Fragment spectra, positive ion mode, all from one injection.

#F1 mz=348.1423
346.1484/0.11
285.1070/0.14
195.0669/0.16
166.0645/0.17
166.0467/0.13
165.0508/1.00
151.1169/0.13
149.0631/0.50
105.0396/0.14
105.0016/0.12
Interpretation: Tentative composition C18H22NO6+. This ion alone may not settle the call. Some main peaks are unassigned, so the spectrum may be mixed. RT = 278 s

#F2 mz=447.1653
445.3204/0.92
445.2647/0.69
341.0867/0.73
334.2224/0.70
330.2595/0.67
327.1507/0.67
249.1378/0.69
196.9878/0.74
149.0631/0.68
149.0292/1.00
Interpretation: Tentative composition C23H27O9+. This scan alone may not settle the call. Some main peaks are unassigned, so the spectrum may be mixed. RT = 277 s

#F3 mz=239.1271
239.1286/0.06 <C13H19O4+ (precursor)>
221.1560/0.06
195.1134/0.04
178.1248/0.04
164.0799/0.13
163.0750/1.00 <C10H11O2+>
163.0280/0.07
117.0844/0.03
106.0378/0.05
105.0355/0.16
Interpretation: Likely formula C13H18O4 ([M+H]+, ion C13H19O4+). Likely class: Benzene and substituted derivatives. This scan alone may not settle the call. Confidence 0.92. RT = 280 s.
Chance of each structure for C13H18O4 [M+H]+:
  1-(2-hydroxypropoxy)propan-2-yl benzoate, CC(O)COCC(C)OC(=O)c1ccccc1, p=17%
  1-(1-hydroxypropan-2-yloxy)propan-2-yl benzoate, CC(CO)OCC(C)OC(=O)c1ccccc1, p=8%
  2-(2-hydroxypropoxy)propyl benzoate, CC(O)COC(C)COC(=O)c1ccccc1, p=8%
  3-(3-hydroxypropoxy)propyl benzoate, O=C(OCCCOCCCO)c1ccccc1, p=5%
  2-(1-hydroxypropan-2-yloxy)propyl benzoate, CC(CO)OC(C)COC(=O)c1ccccc1, p=4%
  not listed, p=58%

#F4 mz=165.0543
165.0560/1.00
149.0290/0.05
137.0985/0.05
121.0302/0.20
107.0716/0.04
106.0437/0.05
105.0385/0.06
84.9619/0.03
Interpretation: Tentative composition C9H9O3+. RT = 277 s

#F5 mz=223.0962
223.0960/0.04 <C12H15O4+ (precursor)>
190.0417/0.03
178.0602/0.13
177.0538/1.00 <C10H9O3+>
176.8900/0.02
167.0385/0.03
149.0244/0.42 <C8H5O3+>
148.9723/0.03
101.0606/0.04
95.0918/0.02
Interpretation: Likely Diethyl phthalate, CCOC(=O)c1ccccc1C(=O)OCC (C12H14O4, [M+H]+). This scan alone may not settle the call. Confidence 0.75. RT = 281 s.
Chance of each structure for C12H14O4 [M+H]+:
  Diethyl phthalate, CCOC(=O)c1ccccc1C(=O)OCC, p=75%
  3,3-diethoxy-2-benzofuran-1-one, CCOC1(OCC)OC(=O)c2ccccc21, p=6%
  not listed, p=19%

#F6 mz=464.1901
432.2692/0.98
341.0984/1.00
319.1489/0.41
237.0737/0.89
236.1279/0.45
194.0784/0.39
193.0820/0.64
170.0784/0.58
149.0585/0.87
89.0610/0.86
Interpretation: Tentative composition C23H30NO9+. This scan alone may not settle the call. RT = 276 s

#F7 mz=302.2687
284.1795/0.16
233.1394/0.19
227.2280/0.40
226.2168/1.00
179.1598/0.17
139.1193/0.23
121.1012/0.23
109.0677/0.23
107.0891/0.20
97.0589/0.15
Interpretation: Tentative composition C17H36NO3+. Some main peaks are unassigned, so the spectrum may be mixed. RT = 276 s

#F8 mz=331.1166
315.1154/0.05
295.2205/0.05
295.1992/0.04
279.2381/0.04
165.0541/0.24 <C9H9O3+>
150.0593/0.06
149.0614/1.00 <C9H9O2+>
125.1010/0.04
121.0261/0.06
105.0372/0.06
Interpretation: Likely formula C18H18O6 ([M+H]+, ion C18H19O6+). Confidence 0.82. RT = 278 s

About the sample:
Organism: Homo sapiens
MS platform: maXis
Extract: 80% methanol
Clinical group: deceased
Treatment: decomposition of donor body outdoors
Method: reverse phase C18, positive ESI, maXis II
Material: skin swab
Title: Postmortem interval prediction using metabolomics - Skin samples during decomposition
